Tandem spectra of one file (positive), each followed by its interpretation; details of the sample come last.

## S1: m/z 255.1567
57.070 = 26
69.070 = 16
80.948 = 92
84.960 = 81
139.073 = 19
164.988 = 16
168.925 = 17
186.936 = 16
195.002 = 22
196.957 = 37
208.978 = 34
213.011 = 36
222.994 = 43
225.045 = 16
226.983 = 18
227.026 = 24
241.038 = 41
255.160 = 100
Low-mass fragments fit 69.070 C5H9+, 57.070 C4H9+. No confident formula. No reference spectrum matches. The spectrum may be mixed. Retention 954 s. Energy setting: 32.

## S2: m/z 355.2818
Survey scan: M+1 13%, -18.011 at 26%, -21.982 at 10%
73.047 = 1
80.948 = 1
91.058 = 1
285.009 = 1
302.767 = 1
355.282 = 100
Likely siloxane background ion. A better scan would help confirm this. Retention 955 s. Energy setting: 32.

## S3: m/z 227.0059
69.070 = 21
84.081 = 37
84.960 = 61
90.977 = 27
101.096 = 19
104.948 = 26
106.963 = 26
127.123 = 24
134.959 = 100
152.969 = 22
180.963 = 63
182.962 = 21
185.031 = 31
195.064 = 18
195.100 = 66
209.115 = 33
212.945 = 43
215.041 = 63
Mass differences fit C2H6O to 180.963. No confident formula. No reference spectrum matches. The spectrum may be mixed. Retention 956 s. Energy setting: 32.

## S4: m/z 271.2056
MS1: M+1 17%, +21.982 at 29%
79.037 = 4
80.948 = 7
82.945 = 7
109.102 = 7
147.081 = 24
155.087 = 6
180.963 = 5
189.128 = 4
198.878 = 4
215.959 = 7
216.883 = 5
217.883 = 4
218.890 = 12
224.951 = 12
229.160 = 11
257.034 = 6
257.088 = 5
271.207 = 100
Ion formula probably C19H27O+. This spectrum alone may not be enough to confirm it. Retention 956 s. Energy setting: 32.

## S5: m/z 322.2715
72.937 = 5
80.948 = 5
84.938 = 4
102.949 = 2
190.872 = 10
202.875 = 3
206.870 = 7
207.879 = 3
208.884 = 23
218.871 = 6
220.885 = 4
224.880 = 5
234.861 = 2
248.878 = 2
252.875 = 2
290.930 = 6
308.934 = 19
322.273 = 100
Composition C18H37NNaO2+; not identified further. Another ion of the same compound would help confirm this. The spectrum may be mixed. Retention 957 s. Energy setting: 32.

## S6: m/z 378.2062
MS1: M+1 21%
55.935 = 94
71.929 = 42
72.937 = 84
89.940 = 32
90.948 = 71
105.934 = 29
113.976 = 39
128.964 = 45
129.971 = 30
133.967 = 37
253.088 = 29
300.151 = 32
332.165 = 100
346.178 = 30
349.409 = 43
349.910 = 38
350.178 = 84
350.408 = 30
Reads as iron adduct ion (FeC17H38O5+). Retention 957 s. Energy setting: 32.

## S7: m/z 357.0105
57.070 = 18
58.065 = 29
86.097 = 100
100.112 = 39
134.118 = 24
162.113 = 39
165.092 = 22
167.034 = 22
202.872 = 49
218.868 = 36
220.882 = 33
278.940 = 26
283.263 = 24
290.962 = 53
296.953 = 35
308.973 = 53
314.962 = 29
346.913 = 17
Likely inorganic or metal-containing ion. The spectrum may be mixed. Retention 957 s. Energy setting: 32.

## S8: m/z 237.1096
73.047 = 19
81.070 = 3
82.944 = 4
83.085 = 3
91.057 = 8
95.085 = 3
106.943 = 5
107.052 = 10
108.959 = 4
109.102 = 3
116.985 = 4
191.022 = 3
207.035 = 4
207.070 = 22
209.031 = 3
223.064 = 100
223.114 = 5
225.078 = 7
Likely siloxane background ion. The spectrum may be mixed. Retention 957 s. Energy setting: 32.

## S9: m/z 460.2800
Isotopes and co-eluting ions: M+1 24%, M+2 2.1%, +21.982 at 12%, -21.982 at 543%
120.966 = 4
145.998 = 5 = C2H6NNaO3P+
176.993 = 26 = C3H7NaO5P+
195.003 = 5 = C3H9NaO6P+
337.272 = 2
399.227 = 9 = C19H37NaO5P+ loss of C2H7NO
417.238 = 100 = C19H39NaO6P+ loss of C2H5N
460.280 = 25 = precursor
Tentatively the lipid LPE O-16:1 (C21H44NO6P, [M+Na]+). Retention 958 s. Energy setting: 32.

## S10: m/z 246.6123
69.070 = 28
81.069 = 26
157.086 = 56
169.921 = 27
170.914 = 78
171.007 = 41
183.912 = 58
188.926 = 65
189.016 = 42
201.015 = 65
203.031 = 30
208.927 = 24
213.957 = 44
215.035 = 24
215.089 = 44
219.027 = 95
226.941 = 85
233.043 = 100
No confident formula. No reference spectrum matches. The spectrum may be mixed. Retention 958 s. Energy setting: 32.

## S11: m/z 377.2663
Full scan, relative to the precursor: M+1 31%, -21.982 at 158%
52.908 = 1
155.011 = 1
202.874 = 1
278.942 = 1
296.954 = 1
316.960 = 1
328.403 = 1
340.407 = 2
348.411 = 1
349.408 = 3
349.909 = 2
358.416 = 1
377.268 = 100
Composition C21H38NaO4+; not identified further. Another ion of the same compound would help confirm this. Retention 958 s. Energy setting: 32.

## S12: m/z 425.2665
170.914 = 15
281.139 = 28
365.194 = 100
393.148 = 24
Ion formula probably C25H38NaO4+. Another ion of the same compound would help confirm this. The spectrum may be mixed. Retention 959 s. Energy setting: 32.

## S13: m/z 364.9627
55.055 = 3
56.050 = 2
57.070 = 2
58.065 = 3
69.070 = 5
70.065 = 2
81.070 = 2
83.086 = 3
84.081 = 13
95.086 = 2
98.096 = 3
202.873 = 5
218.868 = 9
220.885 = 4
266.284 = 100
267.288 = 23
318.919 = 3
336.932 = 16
Low-mass fragments fit 84.081 C5H10N+. No confident formula. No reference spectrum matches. The spectrum may be mixed. Retention 959 s. Energy setting: 32.

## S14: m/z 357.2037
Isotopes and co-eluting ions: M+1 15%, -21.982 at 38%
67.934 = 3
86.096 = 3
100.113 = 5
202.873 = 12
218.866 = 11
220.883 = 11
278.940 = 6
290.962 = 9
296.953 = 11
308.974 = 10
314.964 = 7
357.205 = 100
Low-mass fragments fit 100.113 C6H14N+, 86.096 C5H12N+. Often a marker: 86.096 (leucine or isoleucine immonium); isomers are possible. No confident formula. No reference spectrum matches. Retention 959 s. Energy setting: 32.

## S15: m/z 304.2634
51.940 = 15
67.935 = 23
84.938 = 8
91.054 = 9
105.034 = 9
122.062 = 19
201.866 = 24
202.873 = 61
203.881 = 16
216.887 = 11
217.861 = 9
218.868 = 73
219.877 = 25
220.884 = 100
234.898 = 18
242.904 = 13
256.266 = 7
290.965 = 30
Ion formula probably C20H34NO+. Another ion of the same compound would help confirm this. Much of the strong signal is not assigned to this ion. The spectrum may be mixed. Retention 959 s. Energy setting: 32.

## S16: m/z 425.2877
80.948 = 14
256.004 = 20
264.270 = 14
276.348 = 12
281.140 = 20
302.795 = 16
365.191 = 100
Composition C22H42NaO6+; not identified further. Another ion of the same compound would help confirm this. The spectrum may be mixed. Retention 960 s. Energy setting: 32.

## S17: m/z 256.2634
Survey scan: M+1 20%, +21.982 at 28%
57.070 = 3 = C4H9+
64.061 = 1
64.070 = 1
69.070 = 1 = C5H9+
71.086 = 1 = C5H11+
74.060 = 1 = C3H8NO+
83.085 = 1 = C6H11+
85.101 = 1 = C6H13+
88.076 = 7 = C4H10NO+
102.091 = 4 = C5H12NO+
116.107 = 1 = C6H14NO+
166.946 = 1
168.925 = 1
186.936 = 1
196.957 = 2
256.263 = 100 = precursor
[M+H]+ of C16H33NO; probably Palmitamide, CCCCCCCCCCCCCCCC(N)=O or a near isomer. Retention 960 s. Energy setting: 32.
Candidates for C16H33NO [M+H]+, with the chance of each: Palmitamide, CCCCCCCCCCCCCCCC(N)=O: 0.85; other: 0.15

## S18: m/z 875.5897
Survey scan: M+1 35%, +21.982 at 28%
84.081 = 4
155.009 = 5 = C5H3N2O4+
266.285 = 78 = C18H36N+
284.295 = 49 = C18H38NO+
290.742 = 4
313.697 = 4
364.266 = 7
420.287 = 29 = C21H43NO5P+
421.211 = 7
438.299 = 100
438.435 = 5
Ion formula probably C42H89N2O12P2+. Retention 960 s. Energy setting: 32.

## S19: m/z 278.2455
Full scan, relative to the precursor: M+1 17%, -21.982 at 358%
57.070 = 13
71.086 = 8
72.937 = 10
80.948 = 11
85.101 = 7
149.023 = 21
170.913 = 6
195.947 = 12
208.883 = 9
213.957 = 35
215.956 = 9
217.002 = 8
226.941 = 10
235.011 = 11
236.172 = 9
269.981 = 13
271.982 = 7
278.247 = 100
Composition C16H33NNaO+; not identified further. Another ion of the same compound would help confirm this. Retention 960 s. Energy setting: 32.

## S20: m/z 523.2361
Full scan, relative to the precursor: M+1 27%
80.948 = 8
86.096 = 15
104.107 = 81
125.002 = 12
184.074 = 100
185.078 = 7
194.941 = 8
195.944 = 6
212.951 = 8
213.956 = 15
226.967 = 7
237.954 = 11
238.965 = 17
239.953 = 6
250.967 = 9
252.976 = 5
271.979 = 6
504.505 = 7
Low-mass fragments fit 104.107 C5H14NO+, 86.096 C5H12N+. Often a marker: 104.107 (choline); isomers are possible. No confident formula. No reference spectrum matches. Retention 960 s. Energy setting: 32.

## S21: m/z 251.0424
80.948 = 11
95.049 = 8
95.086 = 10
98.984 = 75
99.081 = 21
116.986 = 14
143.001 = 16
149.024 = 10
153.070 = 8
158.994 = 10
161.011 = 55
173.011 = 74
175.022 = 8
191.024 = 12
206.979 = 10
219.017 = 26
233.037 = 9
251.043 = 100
Likely metal adduct ion. The spectrum may be mixed. Retention 961 s. Energy setting: 32.

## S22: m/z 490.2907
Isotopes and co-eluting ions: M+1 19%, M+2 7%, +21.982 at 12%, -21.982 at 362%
57.070 = 2
80.948 = 4
82.945 = 2
120.966 = 7
145.997 = 3
164.009 = 2
168.887 = 2
176.993 = 3
195.005 = 7
302.782 = 2
327.289 = 20 = C20H39O3+
327.371 = 2
367.280 = 3
429.239 = 21 = C20H39NaO6P+ loss of C2H7NO
447.248 = 100 = C20H41NaO7P+ loss of C2H5N
490.289 = 29 = precursor
Tentatively the lipid LPE 17:0 (C22H46NO7P, [M+Na]+). Retention 961 s. Energy setting: 32.

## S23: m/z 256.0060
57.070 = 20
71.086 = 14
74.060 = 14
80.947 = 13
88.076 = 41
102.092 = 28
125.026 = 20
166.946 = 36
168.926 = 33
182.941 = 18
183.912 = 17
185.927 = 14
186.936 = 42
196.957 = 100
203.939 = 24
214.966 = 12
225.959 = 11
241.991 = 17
No confident formula. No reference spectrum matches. The spectrum may be mixed. Retention 962 s. Energy setting: 32.

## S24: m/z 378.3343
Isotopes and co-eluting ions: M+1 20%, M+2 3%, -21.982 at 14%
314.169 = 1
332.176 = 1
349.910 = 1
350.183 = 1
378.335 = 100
Ion formula probably C22H45NNaO2+. Another ion of the same compound would help confirm this. Retention 963 s. Energy setting: 32.

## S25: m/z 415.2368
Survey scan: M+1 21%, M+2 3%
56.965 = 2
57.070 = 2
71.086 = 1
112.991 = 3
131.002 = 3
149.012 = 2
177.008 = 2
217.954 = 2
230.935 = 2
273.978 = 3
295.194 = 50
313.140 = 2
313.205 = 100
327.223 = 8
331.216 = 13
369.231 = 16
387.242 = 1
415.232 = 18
Mass differences fit CH2O2 to 369.231. Ranked ion formulas (unconfirmed): C19H35N4O4S+, score 0.10. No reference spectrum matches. Retention 963 s. Energy setting: 32.

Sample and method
Organism or sample type: Homo sapiens
MS platform: Thermo Q Exactive HF-X Orbitrap
Material: seminal plasma
Birth outcome: Live birth
Clinical group: low semen quality
Run details: seminal quality: LSQ; chromatography: Reversed phase; Acquity UPLC HSS T3 C18 (100 x 2.1mm, 1.8um)
Dataset: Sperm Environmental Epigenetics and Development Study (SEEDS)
